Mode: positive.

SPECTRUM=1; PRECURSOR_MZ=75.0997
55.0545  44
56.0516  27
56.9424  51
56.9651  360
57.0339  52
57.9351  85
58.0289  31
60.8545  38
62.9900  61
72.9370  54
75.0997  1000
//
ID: Tentative composition C4H12N+. What was isolated is the M+1 isotope of that ion. It comes off at 19.9 min.

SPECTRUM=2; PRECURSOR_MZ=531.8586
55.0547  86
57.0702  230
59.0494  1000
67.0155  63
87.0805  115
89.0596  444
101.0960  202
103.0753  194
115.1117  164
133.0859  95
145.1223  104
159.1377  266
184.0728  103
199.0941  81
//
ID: Small ions: 159.1377 C9H19O2+, 145.1223 C8H17O2+, 133.0859 C6H13O3+, 115.1117 C7H15O+, 103.0753 C5H11O2+, 101.0960 C6H13O+, 89.0596 C4H9O2+, 87.0805 C5H11O+, 59.0494 C3H7O+, 57.0702 C4H9+, 55.0547 C4H7+. No confident formula. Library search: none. It comes off at 14.7 min.

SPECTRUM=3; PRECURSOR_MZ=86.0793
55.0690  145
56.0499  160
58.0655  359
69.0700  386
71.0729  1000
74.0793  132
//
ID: Composition C4H9N2+; not identified further. What was isolated is the M+1 isotope of that ion. It comes off at 17.3 min.

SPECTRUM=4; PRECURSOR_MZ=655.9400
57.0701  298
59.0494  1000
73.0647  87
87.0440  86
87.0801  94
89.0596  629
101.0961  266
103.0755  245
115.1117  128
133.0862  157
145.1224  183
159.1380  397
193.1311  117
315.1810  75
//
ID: Small ions: 159.1380 C9H19O2+, 145.1224 C8H17O2+, 133.0862 C6H13O3+, 115.1117 C7H15O+, 103.0755 C5H11O2+, 101.0961 C6H13O+, 89.0596 C4H9O2+, 87.0801 C5H11O+, 87.0440 C4H7O2+, 73.0647 C4H9O+, 59.0494 C3H7O+, 57.0701 C4H9+. No confident formula. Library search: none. It comes off at 15.0 min.

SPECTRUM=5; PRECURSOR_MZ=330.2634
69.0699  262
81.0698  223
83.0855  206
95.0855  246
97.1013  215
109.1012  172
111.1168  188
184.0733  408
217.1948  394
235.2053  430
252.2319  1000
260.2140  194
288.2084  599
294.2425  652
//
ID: Precursor loses 2 H2O to 294.2425. Small ions: 111.1168 C8H15+, 109.1012 C8H13+, 97.1013 C7H13+, 95.0855 C7H11+, 83.0855 C6H11+, 81.0698 C6H9+, 69.0699 C5H9+. No confident formula. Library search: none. It comes off at 14.3 min.

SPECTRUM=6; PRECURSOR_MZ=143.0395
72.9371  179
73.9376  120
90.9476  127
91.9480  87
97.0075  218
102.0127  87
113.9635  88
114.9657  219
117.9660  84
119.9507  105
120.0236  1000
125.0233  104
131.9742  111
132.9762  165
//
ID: No confident formula. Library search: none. It comes off at 18.9 min.

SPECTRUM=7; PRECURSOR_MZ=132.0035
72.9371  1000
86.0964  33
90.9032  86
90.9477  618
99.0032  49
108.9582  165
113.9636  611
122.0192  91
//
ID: Likely inorganic or metal-containing ion. A better scan would help confirm this. Confidence 0.78. It comes off at 18.5 min.

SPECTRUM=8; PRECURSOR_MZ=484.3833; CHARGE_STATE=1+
57.0702  93 <C4H9+>
59.0494  1000 <C3H7O+>
71.0856  84 <C5H11+>
85.1009  78 <C6H13+>
87.0804  49 <C5H11O+>
89.0597  204 <C4H9O2+>
101.0960  105 <C6H13O+>
103.0751  163 <C5H11O2+>
115.1117  264 <C7H15O+>
117.0912  105 <C6H13O2+>
133.0858  135 <C6H13O3+>
159.1382  194 <C9H19O2+>
173.1535  194 <C10H21O2+>
467.3565  82 <C24H51O8+>
//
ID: Tentative composition C24H54NO8+. Confidence 0.52. It comes off at 14.7 min.

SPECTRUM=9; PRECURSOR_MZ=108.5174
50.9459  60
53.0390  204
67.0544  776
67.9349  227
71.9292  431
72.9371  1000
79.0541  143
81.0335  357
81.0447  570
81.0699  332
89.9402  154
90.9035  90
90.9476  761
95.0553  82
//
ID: No confident formula. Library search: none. It comes off at 19.4 min.

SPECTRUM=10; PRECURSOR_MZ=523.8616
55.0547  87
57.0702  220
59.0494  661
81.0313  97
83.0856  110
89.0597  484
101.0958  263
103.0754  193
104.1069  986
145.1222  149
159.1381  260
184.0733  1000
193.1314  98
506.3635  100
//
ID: Small ions: 159.1381 C9H19O2+, 145.1222 C8H17O2+, 104.1069 C5H14NO+, 103.0754 C5H11O2+, 101.0958 C6H13O+, 89.0597 C4H9O2+, 83.0856 C6H11+, 59.0494 C3H7O+, 57.0702 C4H9+, 55.0547 C4H7+. No confident formula. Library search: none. It comes off at 15.2 min.

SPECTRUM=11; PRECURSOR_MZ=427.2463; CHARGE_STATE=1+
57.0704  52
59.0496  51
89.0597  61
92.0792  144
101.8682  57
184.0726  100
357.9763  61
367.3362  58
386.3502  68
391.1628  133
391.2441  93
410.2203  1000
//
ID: Precursor loses NH3 to 410.2203. Small ions: 89.0597 C4H9O2+, 59.0496 C3H7O+, 57.0704 C4H9+. Ranked ion formulas (unconfirmed): C20H36N4O4P+ (score 0.10, explains 50%). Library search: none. It comes off at 14.3 min.

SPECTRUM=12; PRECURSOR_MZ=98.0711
56.0498  145 <C3H6N+>
57.0450  196 <C2H5N2+>
70.0652  198
74.0254  50
81.0448  98 <C4H5N2+>
96.1257  58
98.0713  1000 <C4H8N3+ (precursor)>
//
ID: Composition C4H8N3+; not identified further. Confidence 1.00. It comes off at 16.0 min.

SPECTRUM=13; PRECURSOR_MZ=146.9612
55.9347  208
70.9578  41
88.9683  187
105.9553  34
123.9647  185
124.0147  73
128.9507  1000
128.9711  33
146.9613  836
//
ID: Likely inorganic or metal-containing ion. Confidence 0.80. It comes off at 19.7 min.

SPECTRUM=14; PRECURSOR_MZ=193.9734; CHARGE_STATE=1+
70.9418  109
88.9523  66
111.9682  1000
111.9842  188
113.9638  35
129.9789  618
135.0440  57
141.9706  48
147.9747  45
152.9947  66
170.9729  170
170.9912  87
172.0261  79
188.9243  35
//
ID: Likely inorganic or metal-containing ion. Confidence 0.65. It comes off at 18.0 min.

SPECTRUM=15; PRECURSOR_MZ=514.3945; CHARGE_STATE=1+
55.0545  171 <C4H7+>
57.0702  209 <C4H9+>
59.0494  825 <C3H7O+>
87.0805  289 <C5H11O+>
89.0597  561 <C4H9O2+>
101.0962  550 <C6H13O+>
103.0755  467 <C5H11O2+>
115.1116  216 <C7H15O+>
131.1069  165 <C7H15O2+>
145.1224  473 <C8H17O2+>
147.1014  118 <C7H15O3+>
159.1379  1000 <C9H19O2+>
203.1638  294 <C11H23O3+>
217.1792  108 <C12H25O3+>
//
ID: Tentative composition C25H56NO9+. Confidence 0.58. It comes off at 14.3 min.

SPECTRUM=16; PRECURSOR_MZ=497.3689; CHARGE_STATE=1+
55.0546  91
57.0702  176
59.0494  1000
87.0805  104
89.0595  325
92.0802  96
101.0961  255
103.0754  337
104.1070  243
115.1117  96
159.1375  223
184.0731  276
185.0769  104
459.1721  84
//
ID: Small ions: 115.1117 C7H15O+, 104.1070 C5H14NO+, 103.0754 C5H11O2+, 101.0961 C6H13O+, 89.0595 C4H9O2+, 87.0805 C5H11O+, 59.0494 C3H7O+, 57.0702 C4H9+, 55.0546 C4H7+. Ranked ion formulas (unconfirmed): C24H54N2O6P+ (score 0.29, explains 76%); C26H49N4O5+ (score 0.13, explains 72%). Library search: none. It comes off at 14.4 min.

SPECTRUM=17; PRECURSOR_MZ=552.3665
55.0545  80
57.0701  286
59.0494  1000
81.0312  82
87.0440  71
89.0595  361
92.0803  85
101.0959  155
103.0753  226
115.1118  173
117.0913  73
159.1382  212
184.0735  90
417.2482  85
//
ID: Small ions: 159.1382 C9H19O2+, 117.0913 C6H13O2+, 115.1118 C7H15O+, 103.0753 C5H11O2+, 101.0959 C6H13O+, 89.0595 C4H9O2+, 87.0440 C4H7O2+, 59.0494 C3H7O+, 57.0701 C4H9+, 55.0545 C4H7+. Ranked ion formulas (unconfirmed): C27H55NO8P+ (score 0.42, explains 80%). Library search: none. It comes off at 15.0 min.

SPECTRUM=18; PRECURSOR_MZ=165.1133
58.8971  74
60.0530  72
70.9830  71
83.0235  79
83.0603  132 <C4H7N2+>
124.0869  1000 <C6H10N3+>
125.9426  77
165.1135  638 <C8H13N4+ (precursor)>
//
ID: Tentative composition C8H13N4+. Another ion of the same compound would help confirm this. Confidence 0.78. It comes off at 17.5 min.

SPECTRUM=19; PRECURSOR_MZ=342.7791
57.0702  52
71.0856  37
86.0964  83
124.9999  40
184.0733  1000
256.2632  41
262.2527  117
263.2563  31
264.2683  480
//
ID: Small ions: 86.0964 C5H12N+, 57.0702 C4H9+. No confident formula. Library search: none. It comes off at 14.8 min.

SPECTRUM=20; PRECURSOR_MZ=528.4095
57.0701  167 <C4H9+>
59.0494  1000 <C3H7O+>
71.0856  67 <C5H11+>
85.1011  53 <C6H13+>
89.0596  281 <C4H9O2+>
101.0960  98 <C6H13O+>
103.0753  226 <C5H11O2+>
115.1117  236 <C7H15O+>
117.0910  70 <C6H13O2+>
133.0858  171 <C6H13O3+>
159.1380  230 <C9H19O2+>
173.1536  187 <C10H21O2+>
177.1121  52 <C8H17O4+>
264.2687  84 <C18H34N+>
//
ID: Ion C26H58NO9+, likely [M+NH4]+ of C26H54O9; structure open. Confidence 0.87. It comes off at 14.7 min.

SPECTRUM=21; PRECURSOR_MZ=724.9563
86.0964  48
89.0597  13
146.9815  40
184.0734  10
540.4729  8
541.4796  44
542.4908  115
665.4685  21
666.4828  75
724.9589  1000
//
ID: Small ions: 89.0597 C4H9O2+, 86.0964 C5H12N+. No confident formula. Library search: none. It comes off at 14.8 min.

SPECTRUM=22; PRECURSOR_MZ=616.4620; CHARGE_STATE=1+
57.0701  141 <C4H9+>
59.0494  1000 <C3H7O+>
87.0805  138 <C5H11O+>
89.0596  372 <C4H9O2+>
101.0960  235 <C6H13O+>
103.0753  334 <C5H11O2+>
115.1117  202 <C7H15O+>
131.1068  95 <C7H15O2+>
145.1225  135 <C8H17O2+>
147.1018  98 <C7H15O3+>
159.1379  554 <C9H19O2+>
173.1535  65 <C10H21O2+>
184.0731  97
203.1640  92 <C11H23O3+>
//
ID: Tentatively CCCCCCCCCCOCCOCCOCCOCCOCCOCCOCCOCCOCCOCCO or a related isomer (C30H62O11, [M+NH4]+). Confidence 0.51. It comes off at 14.5 min.

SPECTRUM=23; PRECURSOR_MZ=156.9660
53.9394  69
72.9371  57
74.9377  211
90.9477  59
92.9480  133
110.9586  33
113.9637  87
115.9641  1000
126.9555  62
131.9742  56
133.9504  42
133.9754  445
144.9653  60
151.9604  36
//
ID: Likely inorganic or metal-containing ion. Confidence 0.80. It comes off at 18.8 min.

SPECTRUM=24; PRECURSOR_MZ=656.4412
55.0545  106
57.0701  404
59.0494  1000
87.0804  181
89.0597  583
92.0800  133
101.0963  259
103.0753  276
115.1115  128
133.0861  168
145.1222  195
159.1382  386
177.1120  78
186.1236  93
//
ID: Small ions: 159.1382 C9H19O2+, 145.1222 C8H17O2+, 133.0861 C6H13O3+, 115.1115 C7H15O+, 103.0753 C5H11O2+, 101.0963 C6H13O+, 89.0597 C4H9O2+, 87.0804 C5H11O+, 59.0494 C3H7O+, 57.0701 C4H9+, 55.0545 C4H7+. No confident formula. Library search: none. It comes off at 15.0 min.

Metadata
Organism: Homo sapiens
This injection: method: LC-MS/MS positive, data-dependent MS2 setting IE1; material: cord serum
Study: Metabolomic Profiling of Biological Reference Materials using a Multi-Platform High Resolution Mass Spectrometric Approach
